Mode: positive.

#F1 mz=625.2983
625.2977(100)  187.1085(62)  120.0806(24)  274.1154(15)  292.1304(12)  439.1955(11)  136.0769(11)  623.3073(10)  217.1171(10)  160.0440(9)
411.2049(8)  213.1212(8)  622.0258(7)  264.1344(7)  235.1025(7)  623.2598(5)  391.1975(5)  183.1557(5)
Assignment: Ion formula probably C31H41N6O8+. This scan alone may not settle the call. Retention 3.0 min.
Fragment ions: m/z 120.0806 C8H10N+; m/z 136.0769 C8H10NO+; m/z 187.1085 C8H15N2O3+; m/z 235.1025 C7H15N4O5+; m/z 264.1344 C13H18N3O3+; m/z 625.2977 C31H41N6O8+ (precursor)

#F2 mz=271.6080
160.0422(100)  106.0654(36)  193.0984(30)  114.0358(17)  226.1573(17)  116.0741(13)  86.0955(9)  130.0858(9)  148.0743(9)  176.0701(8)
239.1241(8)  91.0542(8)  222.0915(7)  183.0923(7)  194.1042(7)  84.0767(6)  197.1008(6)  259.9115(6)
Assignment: Formula: undetermined. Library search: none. Retention 3.0 min.

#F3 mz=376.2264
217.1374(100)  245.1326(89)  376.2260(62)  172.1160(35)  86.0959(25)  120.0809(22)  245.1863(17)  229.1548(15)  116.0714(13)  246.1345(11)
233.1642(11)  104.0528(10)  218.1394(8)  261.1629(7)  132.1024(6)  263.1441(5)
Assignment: Likely formula C20H29N3O4 ([M+H]+, ion C20H30N3O4+). This scan alone may not settle the call. Retention 3.0 min.
Fragment ions: m/z 86.0959 C5H12N+; m/z 116.0714 C5H10NO2+; m/z 120.0809 C8H10N+; m/z 132.1024 C6H14NO2+; m/z 229.1548 C11H21N2O3+; m/z 233.1642 C14H21N2O+; m/z 245.1326 C19H17+; m/z 245.1863 C12H25N2O3+; m/z 263.1441 C19H19O+; m/z 376.2260 C20H30N3O4+ (precursor)
Candidates for C20H29N3O4 [M+H]+, with the chance of each: Phe-Pro-Ile, CCC(C)C(NC(=O)C1CCCN1C(=O)C(N)Cc1ccccc1)C(=O)O: 0.31; other: 0.69

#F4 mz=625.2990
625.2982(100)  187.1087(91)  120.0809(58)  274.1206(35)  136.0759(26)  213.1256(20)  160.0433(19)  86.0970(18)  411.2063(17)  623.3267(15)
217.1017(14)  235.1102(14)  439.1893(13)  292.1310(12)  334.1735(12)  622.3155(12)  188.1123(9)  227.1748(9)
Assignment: Ion formula probably C31H41N6O8+. This scan alone may not settle the call. Retention 3.1 min.
Fragment ions: m/z 86.0970 C5H12N+; m/z 120.0809 C8H10N+; m/z 136.0759 C8H10NO+; m/z 187.1087 C8H15N2O3+; m/z 217.1017 C17H13+; m/z 227.1748 C12H23N2O2+; m/z 235.1102 C17H15O+; m/z 625.2982 C31H41N6O8+ (precursor)

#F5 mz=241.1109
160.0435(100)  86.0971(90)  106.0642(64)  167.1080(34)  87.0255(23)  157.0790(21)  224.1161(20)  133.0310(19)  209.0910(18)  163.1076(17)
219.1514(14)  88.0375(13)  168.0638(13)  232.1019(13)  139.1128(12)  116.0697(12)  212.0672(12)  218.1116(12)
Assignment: Small ions: 86.0971 C5H12N+. Formula: undetermined. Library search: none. Retention 3.1 min.

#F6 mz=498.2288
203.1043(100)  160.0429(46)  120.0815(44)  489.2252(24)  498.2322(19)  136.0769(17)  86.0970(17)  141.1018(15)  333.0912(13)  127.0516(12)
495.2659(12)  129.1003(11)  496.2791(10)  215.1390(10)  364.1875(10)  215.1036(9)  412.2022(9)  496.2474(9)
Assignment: Small ions: 86.0970 C5H12N+. Formula: undetermined. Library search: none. Retention 3.1 min.

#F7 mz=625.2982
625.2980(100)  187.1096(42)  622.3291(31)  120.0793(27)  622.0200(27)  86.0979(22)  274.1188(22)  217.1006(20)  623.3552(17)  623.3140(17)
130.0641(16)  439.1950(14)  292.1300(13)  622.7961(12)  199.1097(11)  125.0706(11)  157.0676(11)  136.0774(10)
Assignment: Ion formula probably C31H41N6O8+. This scan alone may not settle the call. Retention 3.1 min.
Fragment ions: m/z 86.0979 C5H12N+; m/z 120.0793 C8H10N+; m/z 125.0706 C6H9N2O+; m/z 130.0641 C9H8N+; m/z 217.1006 C17H13+; m/z 274.1188 C14H16N3O3+; m/z 625.2980 C31H41N6O8+ (precursor)

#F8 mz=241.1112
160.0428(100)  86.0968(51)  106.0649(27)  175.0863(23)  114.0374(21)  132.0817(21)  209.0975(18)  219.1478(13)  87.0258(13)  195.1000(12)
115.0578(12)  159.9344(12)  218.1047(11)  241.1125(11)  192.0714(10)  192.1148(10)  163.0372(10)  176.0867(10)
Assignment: Small ions: 86.0968 C5H12N+. Formula candidates: C10H17N4OS+ 0.09. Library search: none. Retention 3.1 min.

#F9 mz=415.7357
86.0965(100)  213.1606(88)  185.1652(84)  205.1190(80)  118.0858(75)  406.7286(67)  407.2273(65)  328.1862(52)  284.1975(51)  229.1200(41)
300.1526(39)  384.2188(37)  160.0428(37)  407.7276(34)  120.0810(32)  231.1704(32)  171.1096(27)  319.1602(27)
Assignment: Small ions: 120.0810 C8H10N+, 118.0858 C5H12NO2+, 86.0965 C5H12N+. Formula: undetermined. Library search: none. Retention 3.1 min.

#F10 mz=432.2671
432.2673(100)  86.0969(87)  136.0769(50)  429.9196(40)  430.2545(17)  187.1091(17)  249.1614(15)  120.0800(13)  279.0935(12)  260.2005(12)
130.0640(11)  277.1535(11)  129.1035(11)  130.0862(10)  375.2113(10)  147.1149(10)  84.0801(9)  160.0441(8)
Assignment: Small ions: 129.1035 C6H13N2O+, 86.0969 C5H12N+, 84.0801 C5H10N+. Formula: undetermined. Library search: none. Retention 3.1 min.

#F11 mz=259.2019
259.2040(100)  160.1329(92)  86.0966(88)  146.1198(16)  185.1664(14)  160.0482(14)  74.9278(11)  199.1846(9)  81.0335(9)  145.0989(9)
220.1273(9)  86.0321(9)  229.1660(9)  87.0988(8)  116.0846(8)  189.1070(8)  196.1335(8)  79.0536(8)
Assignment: Likely formula C13H26N2O3 ([M+H]+, ion C13H27N2O3+). Class: Carboxylic acids and derivatives. Retention 3.1 min.
Fragment ions: m/z 79.0536 C6H7+; m/z 81.0335 C5H5O+; m/z 86.0966 C5H12N+; m/z 160.1329 C8H18NO2+ (C5H9NO lost); m/z 185.1664 C10H21N2O+ (C3H6O2 lost); m/z 196.1335 C11H18NO2+ (C2H9NO lost); m/z 259.2040 C13H27N2O3+ (precursor)

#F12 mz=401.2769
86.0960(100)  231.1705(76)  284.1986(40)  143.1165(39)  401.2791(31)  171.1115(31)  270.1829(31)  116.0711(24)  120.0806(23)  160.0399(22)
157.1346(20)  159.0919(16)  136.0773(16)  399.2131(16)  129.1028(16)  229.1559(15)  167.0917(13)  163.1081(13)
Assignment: Likely formula C19H36N4O5 ([M+H]+, ion C19H37N4O5+). This scan alone may not settle the call. Retention 3.1 min.
Fragment ions: m/z 86.0960 C5H12N+; m/z 116.0711 C5H10NO2+; m/z 120.0806 C8H10N+; m/z 129.1028 C6H13N2O+; m/z 136.0773 C8H10NO+; m/z 143.1165 C7H15N2O+; m/z 157.1346 C8H17N2O+; m/z 159.0919 C10H11N2+; m/z 160.0399 C9H6NO2+; m/z 163.1081 C6H15N2O3+; m/z 171.1115 C8H15N2O2+; m/z 229.1559 C11H21N2O3+; m/z 231.1705 C11H23N2O3+; m/z 284.1986 C14H26N3O3+; m/z 401.2791 C19H37N4O5+ (precursor)

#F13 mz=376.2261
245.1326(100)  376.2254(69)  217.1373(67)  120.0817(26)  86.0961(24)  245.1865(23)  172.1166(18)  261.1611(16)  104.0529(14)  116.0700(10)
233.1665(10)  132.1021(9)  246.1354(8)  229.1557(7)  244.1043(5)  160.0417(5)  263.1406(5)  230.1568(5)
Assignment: Likely formula C20H29N3O4 ([M+H]+, ion C20H30N3O4+). This scan alone may not settle the call. Retention 3.1 min.
Fragment ions: m/z 86.0961 C5H12N+; m/z 116.0700 C5H10NO2+; m/z 120.0817 C8H10N+; m/z 132.1021 C6H14NO2+; m/z 229.1557 C11H21N2O3+; m/z 233.1665 C14H21N2O+; m/z 245.1326 C19H17+; m/z 245.1865 C12H25N2O3+; m/z 261.1611 C15H21N2O2+; m/z 376.2254 C20H30N3O4+ (precursor)
Candidates for C20H29N3O4 [M+H]+, with the chance of each: Phe-Pro-Ile, CCC(C)C(NC(=O)C1CCCN1C(=O)C(N)Cc1ccccc1)C(=O)O: 0.17; Leu-Phe-Pro, CC(C)CC(N)C(=O)NC(Cc1ccccc1)C(=O)N1CCCC1C(=O)O: 0.04; Ile-Phe-Pro, CCC(C)C(N)C(=O)NC(Cc1ccccc1)C(=O)N1CCCC1C(=O)O: 0.03; other: 0.76

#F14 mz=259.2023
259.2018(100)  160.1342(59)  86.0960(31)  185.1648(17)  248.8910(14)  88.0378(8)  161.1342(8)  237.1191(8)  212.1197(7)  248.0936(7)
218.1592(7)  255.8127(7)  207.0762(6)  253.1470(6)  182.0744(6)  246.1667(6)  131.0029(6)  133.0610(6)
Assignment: Likely formula C13H26N2O3 ([M+H]+, ion C13H27N2O3+). This scan alone may not settle the call. Retention 3.1 min.
Fragment ions: m/z 86.0960 C5H12N+; m/z 88.0378 C3H6NO2+; m/z 133.0610 C4H9N2O3+; m/z 160.1342 C8H18NO2+ (C5H9NO lost); m/z 185.1648 C10H21N2O+ (C3H6O2 lost); m/z 259.2018 C13H27N2O3+ (precursor)

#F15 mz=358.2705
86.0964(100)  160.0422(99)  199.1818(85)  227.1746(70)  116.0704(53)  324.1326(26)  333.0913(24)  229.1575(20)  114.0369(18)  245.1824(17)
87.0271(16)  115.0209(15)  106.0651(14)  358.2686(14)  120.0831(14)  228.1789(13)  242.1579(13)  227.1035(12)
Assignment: Likely formula C18H35N3O4 ([M+H]+, ion C18H36N3O4+). This scan alone may not settle the call. Retention 3.1 min.
Fragment ions: m/z 86.0964 C5H12N+; m/z 106.0651 C7H8N+; m/z 116.0704 C5H10NO2+; m/z 199.1818 C11H23N2O+; m/z 227.1746 C12H23N2O2+; m/z 229.1575 C16H21O+; m/z 358.2686 C18H36N3O4+ (precursor)

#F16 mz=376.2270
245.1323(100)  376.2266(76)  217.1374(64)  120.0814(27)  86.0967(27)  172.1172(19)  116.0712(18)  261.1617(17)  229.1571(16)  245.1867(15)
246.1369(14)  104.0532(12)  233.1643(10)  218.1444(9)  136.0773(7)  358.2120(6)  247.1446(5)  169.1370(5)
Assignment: Likely formula C20H29N3O4 ([M+H]+, ion C20H30N3O4+). This scan alone may not settle the call. Retention 3.2 min.
Fragment ions: m/z 86.0967 C5H12N+; m/z 116.0712 C5H10NO2+; m/z 120.0814 C8H10N+; m/z 136.0773 C8H10NO+; m/z 233.1643 C14H21N2O+; m/z 245.1323 C19H17+; m/z 245.1867 C12H25N2O3+; m/z 247.1446 C14H19N2O2+; m/z 261.1617 C15H21N2O2+; m/z 358.2120 C20H28N3O3+ (H2O lost); m/z 376.2266 C20H30N3O4+ (precursor)
Candidates for C20H29N3O4 [M+H]+, with the chance of each: Phe-Pro-Ile, CCC(C)C(NC(=O)C1CCCN1C(=O)C(N)Cc1ccccc1)C(=O)O: 0.17; Leu-Phe-Pro, CC(C)CC(N)C(=O)NC(Cc1ccccc1)C(=O)N1CCCC1C(=O)O: 0.04; Ile-Phe-Pro, CCC(C)C(N)C(=O)NC(Cc1ccccc1)C(=O)N1CCCC1C(=O)O: 0.03; other: 0.76

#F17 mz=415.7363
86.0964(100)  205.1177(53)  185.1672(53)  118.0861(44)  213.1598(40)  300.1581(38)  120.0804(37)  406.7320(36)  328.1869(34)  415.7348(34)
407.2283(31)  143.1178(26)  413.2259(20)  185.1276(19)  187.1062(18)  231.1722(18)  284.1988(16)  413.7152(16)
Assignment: Small ions: 118.0861 C5H12NO2+, 86.0964 C5H12N+. Formula: undetermined. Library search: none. Retention 3.2 min.

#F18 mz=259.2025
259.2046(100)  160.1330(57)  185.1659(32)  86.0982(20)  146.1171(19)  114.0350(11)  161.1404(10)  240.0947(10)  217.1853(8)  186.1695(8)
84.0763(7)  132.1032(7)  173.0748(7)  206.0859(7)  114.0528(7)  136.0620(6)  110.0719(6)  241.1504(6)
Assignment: Small ions: 132.1032 C6H14NO2+. Formula: undetermined. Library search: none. Retention 3.2 min.

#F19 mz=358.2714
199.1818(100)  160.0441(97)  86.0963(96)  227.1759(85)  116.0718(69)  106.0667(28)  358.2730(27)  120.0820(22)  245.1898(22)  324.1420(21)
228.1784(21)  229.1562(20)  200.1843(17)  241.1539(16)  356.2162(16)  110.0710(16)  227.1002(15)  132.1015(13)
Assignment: Likely formula C18H35N3O4 ([M+H]+, ion C18H36N3O4+). This scan alone may not settle the call. Retention 3.2 min.
Fragment ions: m/z 86.0963 C5H12N+; m/z 106.0667 C7H8N+; m/z 110.0710 C5H8N3+; m/z 116.0718 C5H10NO2+; m/z 120.0820 C8H10N+; m/z 132.1015 C6H14NO2+; m/z 199.1818 C11H23N2O+; m/z 227.1759 C12H23N2O2+; m/z 241.1539 C12H21N2O3+; m/z 245.1898 C17H25O+; m/z 358.2730 C18H36N3O4+ (precursor)

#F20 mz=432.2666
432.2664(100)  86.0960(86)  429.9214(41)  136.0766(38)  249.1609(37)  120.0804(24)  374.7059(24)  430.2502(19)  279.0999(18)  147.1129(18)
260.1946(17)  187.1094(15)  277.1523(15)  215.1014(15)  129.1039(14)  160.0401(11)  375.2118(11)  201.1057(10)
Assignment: Small ions: 86.0960 C5H12N+. Formula: undetermined. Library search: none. Retention 3.2 min.

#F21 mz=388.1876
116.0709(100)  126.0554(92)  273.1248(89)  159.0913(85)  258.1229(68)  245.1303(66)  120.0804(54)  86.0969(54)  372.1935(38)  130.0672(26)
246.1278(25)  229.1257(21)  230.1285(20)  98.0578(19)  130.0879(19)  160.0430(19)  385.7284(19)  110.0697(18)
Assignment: Likely formula C20H25N3O5 ([M+H]+, ion C20H26N3O5+). This scan alone may not settle the call. Retention 3.2 min.
Fragment ions: m/z 86.0969 C5H12N+; m/z 110.0697 C5H8N3+; m/z 116.0709 C5H10NO2+; m/z 120.0804 C8H10N+; m/z 126.0554 C6H8NO2+; m/z 159.0913 C10H11N2+; m/z 230.1285 C13H16N3O+; m/z 246.1278 C18H16N+; m/z 258.1229 C14H16N3O2+; m/z 273.1248 C15H17N2O3+
Candidates for C20H25N3O5 [M+H]+, with the chance of each: O=C1CCN(C(=O)NC(Cc2ccccc2)C(=O)N2CCCC2C(=O)O)CC1: 0.11; other: 0.89

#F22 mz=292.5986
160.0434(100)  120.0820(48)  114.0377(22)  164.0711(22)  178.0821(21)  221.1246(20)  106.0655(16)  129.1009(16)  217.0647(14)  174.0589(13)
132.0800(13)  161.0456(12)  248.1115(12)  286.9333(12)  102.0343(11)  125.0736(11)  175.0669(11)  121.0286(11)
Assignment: Formula: undetermined. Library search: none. Retention 3.2 min.

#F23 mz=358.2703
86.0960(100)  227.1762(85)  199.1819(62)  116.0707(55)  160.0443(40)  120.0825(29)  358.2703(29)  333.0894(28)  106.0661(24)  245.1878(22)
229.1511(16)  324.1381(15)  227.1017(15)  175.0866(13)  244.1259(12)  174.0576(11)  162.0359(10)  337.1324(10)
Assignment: Ion formula probably C18H36N3O4+. Retention 3.2 min.
Fragment ions: m/z 86.0960 C5H12N+; m/z 106.0661 C7H8N+; m/z 116.0707 C5H10NO2+; m/z 175.0866 C10H11N2O+; m/z 199.1819 C11H23N2O+; m/z 227.1762 C12H23N2O2+; m/z 358.2703 C18H36N3O4+ (precursor)
Candidates for C18H35N3O4 [M+H]+, with the chance of each: Leu-leu-leu, CC(C)CC(N)C(=O)NC(CC(C)C)C(=O)NC(CC(C)C)C(=O)O: 0.20; Ile-Ile-Ile, CCC(C)C(N)C(=O)NC(C(=O)NC(C(=O)O)C(C)CC)C(C)CC: 0.08; Leu-Ile-Ile, CCC(C)C(NC(=O)C(NC(=O)C(N)CC(C)C)C(C)CC)C(=O)O: 0.05; Leu-Leu-Ile, CCC(C)C(NC(=O)C(CC(C)C)NC(=O)C(N)CC(C)C)C(=O)O: 0.04; Ile-Ile-Leu, CCC(C)C(N)C(=O)NC(C(=O)NC(CC(C)C)C(=O)O)C(C)CC: 0.03; other: 0.60

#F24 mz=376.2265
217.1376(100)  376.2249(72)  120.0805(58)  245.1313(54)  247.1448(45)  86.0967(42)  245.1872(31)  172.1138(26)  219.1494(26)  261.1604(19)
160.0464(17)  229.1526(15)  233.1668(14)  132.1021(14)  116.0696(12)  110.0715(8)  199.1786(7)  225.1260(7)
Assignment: Likely formula C20H29N3O4 ([M+H]+, ion C20H30N3O4+). This scan alone may not settle the call. Retention 3.2 min.
Fragment ions: m/z 86.0967 C5H12N+; m/z 110.0715 C5H8N3+; m/z 116.0696 C5H10NO2+; m/z 120.0805 C8H10N+; m/z 132.1021 C6H14NO2+; m/z 199.1786 C11H23N2O+; m/z 219.1494 C13H19N2O+; m/z 225.1260 C16H17O+; m/z 229.1526 C11H21N2O3+; m/z 233.1668 C14H21N2O+; m/z 245.1313 C19H17+; m/z 247.1448 C14H19N2O2+; m/z 261.1604 C15H21N2O2+; m/z 376.2249 C20H30N3O4+ (precursor)
Candidates for C20H29N3O4 [M+H]+, with the chance of each: Phe-Pro-Ile, CCC(C)C(NC(=O)C1CCCN1C(=O)C(N)Cc1ccccc1)C(=O)O: 0.25; Pro-Phe-Ile, CCC(C)C(NC(=O)C(Cc1ccccc1)NC(=O)C1CCCN1)C(=O)O: 0.04; other: 0.71

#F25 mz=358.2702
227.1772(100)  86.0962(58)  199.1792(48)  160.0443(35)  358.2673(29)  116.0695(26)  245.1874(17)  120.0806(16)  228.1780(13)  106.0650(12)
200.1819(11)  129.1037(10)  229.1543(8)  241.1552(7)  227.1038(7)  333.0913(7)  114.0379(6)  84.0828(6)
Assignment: Tentatively Leu-Leu-Ile, CCC(C)C(NC(=O)C(CC(C)C)NC(=O)C(N)CC(C)C)C(=O)O or a related isomer (C18H35N3O4, [M+H]+). Retention 3.2 min.
Fragment ions: m/z 86.0962 C5H12N+; m/z 106.0650 C7H8N+; m/z 116.0695 C5H10NO2+; m/z 120.0806 C8H10N+; m/z 129.1037 C6H13N2O+; m/z 199.1792 C11H23N2O+; m/z 229.1543 C11H21N2O3+; m/z 241.1552 C12H21N2O3+; m/z 358.2673 C18H36N3O4+ (precursor)

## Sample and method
Organism: Mus musculus
Instrument: maXis
Study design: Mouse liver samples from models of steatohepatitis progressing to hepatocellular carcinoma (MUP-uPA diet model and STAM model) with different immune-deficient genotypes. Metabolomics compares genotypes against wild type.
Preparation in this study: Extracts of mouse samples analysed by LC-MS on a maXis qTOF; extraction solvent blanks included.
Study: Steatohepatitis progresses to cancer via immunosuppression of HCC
Keywords: HCC, NAFLD, NASH
